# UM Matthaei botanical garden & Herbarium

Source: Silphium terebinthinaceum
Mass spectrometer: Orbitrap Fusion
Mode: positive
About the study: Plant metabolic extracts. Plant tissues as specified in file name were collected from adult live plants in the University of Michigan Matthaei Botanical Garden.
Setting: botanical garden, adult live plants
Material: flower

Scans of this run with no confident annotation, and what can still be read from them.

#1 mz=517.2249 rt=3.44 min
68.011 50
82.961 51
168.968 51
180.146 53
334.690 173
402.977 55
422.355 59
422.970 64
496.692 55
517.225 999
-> The ion is C22H38NaO12+. A better scan would help confirm this.

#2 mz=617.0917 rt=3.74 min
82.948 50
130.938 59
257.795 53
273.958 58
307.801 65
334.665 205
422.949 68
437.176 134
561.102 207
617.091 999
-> Likely inorganic or metal-containing ion.

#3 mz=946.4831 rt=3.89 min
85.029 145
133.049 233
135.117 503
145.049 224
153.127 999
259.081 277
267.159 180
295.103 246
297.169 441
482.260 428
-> Best ion formula, uncertain: C42H76NO22+. Another ion of the same compound would help confirm this.
Fragment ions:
- 482.260 = C21H40NO11+
- 297.169 = C16H25O5+
- 295.103 = C11H19O9+
- 267.159 = C15H23O4+
- 259.081 = C11H15O7+
- 153.127 = C10H17O+
- 145.049 = C6H9O4+
- 135.117 = C10H15+
- 133.049 = C5H9O4+
- 85.029 = C4H5O2+

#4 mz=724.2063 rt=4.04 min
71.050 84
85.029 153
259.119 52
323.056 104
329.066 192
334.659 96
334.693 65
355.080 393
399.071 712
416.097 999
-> Best ion formula, uncertain: C32H38NO18+. A better scan would help confirm this.
Fragment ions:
- 416.097 = C20H18NO9+
- 399.071 = C20H15O9+
- 329.066 = C17H13O7+
- 85.029 = C4H5O2+
- 71.050 = C4H7O+

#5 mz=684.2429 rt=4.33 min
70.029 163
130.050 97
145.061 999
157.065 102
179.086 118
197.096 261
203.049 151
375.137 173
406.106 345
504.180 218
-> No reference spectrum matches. No confident formula. Mass differences fit C6H12O6 to 504.180. Small ions: 145.061 C5H9N2O3+, 130.050 C5H8NO3+.

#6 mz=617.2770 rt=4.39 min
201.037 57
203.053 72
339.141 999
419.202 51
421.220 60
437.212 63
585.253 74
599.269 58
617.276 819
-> Likely formula C27H46O14 ([M+Na]+, ion C27H46NaO14+).
Fragment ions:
- 617.276 = C27H46NaO14+ precursor
- 585.253 = C26H42NaO13+ loss of CH4O
- 421.220 = C21H34NaO7+
- 339.141 = C15H24NaO7+
- 203.053 = C6H12NaO6+
- 201.037 = C6H10NaO6+

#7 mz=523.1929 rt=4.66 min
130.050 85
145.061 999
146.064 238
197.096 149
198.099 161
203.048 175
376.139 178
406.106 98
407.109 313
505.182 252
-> Likely formula C24H31N3O8S ([M+H]+, ion C24H32N3O8S+). Class: Carboxylic acids and derivatives. The selected precursor is its M+1 isotope peak.

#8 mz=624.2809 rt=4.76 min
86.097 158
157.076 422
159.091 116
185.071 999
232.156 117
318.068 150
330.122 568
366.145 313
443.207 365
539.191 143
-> Likely formula C35H37N5O6 ([M+H]+, ion C35H38N5O6+).
Fragment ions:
- 539.191 = C30H27N4O6+ loss of C5H11N
- 443.207 = C26H27N4O3+
- 366.145 = C20H20N3O4+
- 232.156 = C12H18N5+
- 185.071 = C11H9N2O+
- 159.091 = C10H11N2+
- 157.076 = C10H9N2+
- 86.097 = C5H12N+

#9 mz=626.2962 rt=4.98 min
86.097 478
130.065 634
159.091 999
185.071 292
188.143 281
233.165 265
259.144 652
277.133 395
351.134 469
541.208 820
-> Likely formula C35H39N5O6 ([M+H]+, ion C35H40N5O6+).
Fragment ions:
- 541.208 = C30H29N4O6+ loss of C5H11N
- 351.134 = C20H19N2O4+
- 277.133 = C18H17N2O+
- 259.144 = C15H19N2O2+
- 233.165 = C14H21N2O+
- 188.143 = C13H18N+
- 185.071 = C11H9N2O+
- 159.091 = C10H11N2+
- 130.065 = C9H8N+
- 86.097 = C5H12N+

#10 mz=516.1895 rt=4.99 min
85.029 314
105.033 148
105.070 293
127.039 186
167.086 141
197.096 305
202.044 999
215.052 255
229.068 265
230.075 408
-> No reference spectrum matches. Tentative formulas, best first: C23H34NO10S+ 0.72. Assuming C23H34NO10S+: fragment formulas: 229.068 C14H13OS+, 215.052 C13H11OS+, 197.096 C14H13O+, 167.086 C13H11+, 127.039 C6H7O3+, 105.070 C8H9+, 105.033 C7H5O+, 85.029 C4H5O2+.

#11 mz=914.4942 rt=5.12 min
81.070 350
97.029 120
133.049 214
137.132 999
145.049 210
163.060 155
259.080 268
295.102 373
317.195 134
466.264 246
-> Best ion formula, uncertain: C42H76NO20+.
Fragment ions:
- 466.264 = C21H40NO10+
- 317.195 = C16H29O6+
- 295.102 = C11H19O9+
- 259.080 = C11H15O7+
- 163.060 = C6H11O5+
- 145.049 = C6H9O4+
- 137.132 = C10H17+
- 133.049 = C5H9O4+
- 97.029 = C5H5O2+
- 81.070 = C6H9+

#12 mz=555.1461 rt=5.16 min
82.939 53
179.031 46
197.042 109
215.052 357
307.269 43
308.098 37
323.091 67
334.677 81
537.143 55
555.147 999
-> Likely formula C26H28O12 ([M+Na]+, ion C26H28NaO12+).
Fragment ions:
- 555.147 = C26H28NaO12+ precursor
- 323.091 = C19H15O5+
- 215.052 = C7H12NaO6+
- 197.042 = C7H10NaO5+
- 179.031 = C7H8NaO4+

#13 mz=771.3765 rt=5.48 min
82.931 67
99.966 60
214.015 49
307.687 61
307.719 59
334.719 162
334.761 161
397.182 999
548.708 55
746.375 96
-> Best ion formula, uncertain: C38H59O16+. A better scan would help confirm this.

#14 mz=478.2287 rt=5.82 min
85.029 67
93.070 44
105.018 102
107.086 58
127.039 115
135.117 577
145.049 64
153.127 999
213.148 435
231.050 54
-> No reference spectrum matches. Tentative formulas, best first: C21H36NO11+ 0.39. Small ions: 153.127 C10H17O+, 145.049 C6H9O4+, 135.117 C10H15+, 127.039 C6H7O3+, 107.086 C8H11+, 105.018 C3H5O4+, 85.029 C4H5O2+.

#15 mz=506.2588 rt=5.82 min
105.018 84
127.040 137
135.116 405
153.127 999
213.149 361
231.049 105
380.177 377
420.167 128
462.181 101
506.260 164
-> Likely formula C23H36O11 ([M+NH4]+, ion C23H40NO11+). A better scan would help confirm this.
Fragment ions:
- 506.260 = C23H40NO11+ precursor
- 231.049 = C9H11O7+
- 213.149 = C12H21O3+
- 153.127 = C10H17O+
- 135.116 = C10H15+
- 127.040 = C6H7O3+
- 105.018 = C3H5O4+
